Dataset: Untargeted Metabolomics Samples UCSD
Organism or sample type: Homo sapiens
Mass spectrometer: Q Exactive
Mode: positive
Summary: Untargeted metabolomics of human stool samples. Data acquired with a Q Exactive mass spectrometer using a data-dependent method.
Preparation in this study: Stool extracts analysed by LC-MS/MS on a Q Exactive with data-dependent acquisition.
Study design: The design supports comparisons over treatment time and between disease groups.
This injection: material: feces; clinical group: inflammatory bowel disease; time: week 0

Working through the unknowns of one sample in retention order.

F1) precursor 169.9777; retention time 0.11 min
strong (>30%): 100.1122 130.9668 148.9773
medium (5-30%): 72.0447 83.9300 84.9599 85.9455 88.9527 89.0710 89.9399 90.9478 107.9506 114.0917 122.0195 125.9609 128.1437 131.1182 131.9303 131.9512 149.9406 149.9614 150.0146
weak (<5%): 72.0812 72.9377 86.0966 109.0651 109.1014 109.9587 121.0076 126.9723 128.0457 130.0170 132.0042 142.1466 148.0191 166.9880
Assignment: Reads as iron adduct ion (FeC4H6N2O2+).

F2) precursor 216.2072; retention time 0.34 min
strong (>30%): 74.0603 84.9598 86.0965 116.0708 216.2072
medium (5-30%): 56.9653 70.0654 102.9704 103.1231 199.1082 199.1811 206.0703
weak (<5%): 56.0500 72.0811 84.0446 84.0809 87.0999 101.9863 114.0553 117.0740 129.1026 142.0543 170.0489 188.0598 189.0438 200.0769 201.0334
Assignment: Ion formula C11H26N3O+; adduct and structure open. This scan alone may not settle the call.

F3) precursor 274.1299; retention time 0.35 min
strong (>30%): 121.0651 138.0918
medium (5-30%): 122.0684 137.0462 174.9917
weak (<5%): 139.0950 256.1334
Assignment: Tentative formulas, best first: C13H16N5O2+ 0.73. If right, neutral C13H15N5O2, [M+H]+. Under C13H16N5O2+: fragments: 138.0918 C8H12NO+, 137.0462 C5H5N4O+, 121.0651 C8H9O+.

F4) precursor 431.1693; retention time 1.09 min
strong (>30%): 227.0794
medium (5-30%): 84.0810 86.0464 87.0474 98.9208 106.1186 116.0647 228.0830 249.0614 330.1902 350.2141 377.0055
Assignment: Ion formula C22H24N4NaO4+; adduct and structure open. This scan alone may not settle the call.
Annotated peaks: 84.0810 C5H10N+; 227.0794 C11H12N2NaO2+; 249.0614 C10H9N4O4+

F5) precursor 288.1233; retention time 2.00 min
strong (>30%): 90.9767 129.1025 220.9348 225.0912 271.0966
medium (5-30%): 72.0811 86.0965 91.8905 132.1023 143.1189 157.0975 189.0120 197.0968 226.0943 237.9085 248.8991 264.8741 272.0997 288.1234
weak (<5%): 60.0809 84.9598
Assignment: Ion formula probably C16H18NO4+. Some main peaks are unassigned, so the spectrum may be mixed.

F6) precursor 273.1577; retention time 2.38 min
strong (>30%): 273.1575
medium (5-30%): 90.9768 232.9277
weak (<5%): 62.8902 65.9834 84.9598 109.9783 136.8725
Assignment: Ion formula probably C14H22N2NaO2+. Another ion of the same compound would help confirm this.

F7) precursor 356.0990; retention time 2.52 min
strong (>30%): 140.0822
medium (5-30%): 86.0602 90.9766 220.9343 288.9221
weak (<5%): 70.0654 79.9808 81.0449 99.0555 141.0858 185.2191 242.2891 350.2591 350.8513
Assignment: Small ions: 140.0822 C6H10N3O+, 86.0602 C4H8NO+.

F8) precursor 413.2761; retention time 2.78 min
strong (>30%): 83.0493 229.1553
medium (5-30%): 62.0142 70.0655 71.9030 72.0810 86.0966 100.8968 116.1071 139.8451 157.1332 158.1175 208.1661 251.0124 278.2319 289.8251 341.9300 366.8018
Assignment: Ion formula probably C20H37N4O5+.
Annotated peaks: 70.0655 C4H8N+; 72.0810 C4H10N+; 83.0493 C5H7O+; 86.0966 C5H12N+; 116.1071 C6H14NO+; 157.1332 C8H17N2O+; 158.1175 C8H16NO2+; 208.1661 C8H22N3O3+; 229.1553 C11H21N2O3+

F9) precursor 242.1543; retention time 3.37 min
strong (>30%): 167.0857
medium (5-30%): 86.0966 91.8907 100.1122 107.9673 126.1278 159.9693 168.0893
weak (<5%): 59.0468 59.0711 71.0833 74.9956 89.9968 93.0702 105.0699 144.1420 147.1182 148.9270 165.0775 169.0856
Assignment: Ion formula C16H20NO+; adduct and structure open. This scan alone may not settle the call.
Annotated peaks: 86.0966 C5H12N+; 93.0702 C7H9+; 100.1122 C6H14N+; 105.0699 C8H9+; 126.1278 C8H16N+; 167.0857 C13H11+ (loss of C3H9NO)

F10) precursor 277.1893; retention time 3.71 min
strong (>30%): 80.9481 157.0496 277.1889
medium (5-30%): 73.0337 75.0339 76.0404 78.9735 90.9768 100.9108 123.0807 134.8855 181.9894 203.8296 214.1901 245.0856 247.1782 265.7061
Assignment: Ion formula probably C14H26N2NaO2+. Another ion of the same compound would help confirm this. Some main peaks are unassigned, so the spectrum may be mixed.

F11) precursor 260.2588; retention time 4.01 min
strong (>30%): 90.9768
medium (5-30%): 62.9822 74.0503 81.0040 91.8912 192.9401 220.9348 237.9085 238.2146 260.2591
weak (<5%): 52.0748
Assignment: Ion formula probably C15H34NO2+. Some main peaks are unassigned, so the spectrum may be mixed.

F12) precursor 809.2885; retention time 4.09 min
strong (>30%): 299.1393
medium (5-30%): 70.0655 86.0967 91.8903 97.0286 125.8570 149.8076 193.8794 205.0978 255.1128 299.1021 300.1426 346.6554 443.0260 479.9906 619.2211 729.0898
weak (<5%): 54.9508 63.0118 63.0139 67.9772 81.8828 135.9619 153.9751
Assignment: Small ions: 97.0286 C5H5O2+, 86.0967 C5H12N+, 70.0655 C4H8N+.

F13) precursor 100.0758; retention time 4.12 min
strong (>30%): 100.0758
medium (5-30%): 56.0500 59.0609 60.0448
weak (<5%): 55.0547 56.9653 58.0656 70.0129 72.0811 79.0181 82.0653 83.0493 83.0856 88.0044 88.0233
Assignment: Ion formula C5H10NO+; adduct and structure open.
Candidates for C5H11NO2 [M+H-H2O]+, with the chance of each: 0.06 5-aminopentanoate, NCCCCC(=O)O; 0.04 Norvaline, CCCC(N)C(=O)O; 0.90 other
Annotated peaks: 55.0547 C4H7+ (loss of CH3NO); 56.0500 C3H6N+ (loss of C2H4O); 58.0656 C3H8N+ (loss of C2H2O); 60.0448 C2H6NO+ (loss of C3H4); 72.0811 C4H10N+ (loss of CO); 82.0653 C5H8N+ (loss of H2O); 83.0493 C5H7O+ (loss of NH3); 100.0758 C5H10NO+ (precursor)

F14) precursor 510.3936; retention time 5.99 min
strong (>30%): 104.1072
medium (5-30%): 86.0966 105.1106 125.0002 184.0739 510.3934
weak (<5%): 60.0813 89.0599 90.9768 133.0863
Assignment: Likely formula C26H56NO6P ([M+H]+, ion C26H57NO6P+). Likely class: Glycerophospholipids.
Annotated peaks: 60.0813 C3H10N+; 86.0966 C5H12N+; 104.1072 C5H14NO+; 125.0002 C2H6O4P+; 184.0739 C5H15NO4P+; 510.3934 C26H57NO6P+ (precursor)

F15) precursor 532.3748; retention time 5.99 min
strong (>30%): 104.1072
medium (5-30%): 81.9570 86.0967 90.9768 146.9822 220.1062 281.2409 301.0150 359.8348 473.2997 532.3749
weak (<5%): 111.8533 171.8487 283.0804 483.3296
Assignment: Probably LPC O-18:0, C26H56NO6P, as [M+Na]+. This scan alone may not settle the call.
Annotated peaks: 86.0967 C5H12N+; 104.1072 C5H14NO+; 146.9822 C2H5NaO4P+; 473.2997 C23H47NaO6P+ (loss of C3H9N); 532.3749 C26H56NNaO6P+ (precursor)

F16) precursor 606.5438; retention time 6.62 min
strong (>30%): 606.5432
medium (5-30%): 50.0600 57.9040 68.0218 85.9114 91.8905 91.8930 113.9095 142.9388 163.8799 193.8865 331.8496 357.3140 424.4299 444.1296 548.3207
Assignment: Ion formula C36H73NNaO4+; adduct and structure open. Another ion of the same compound would help confirm this.
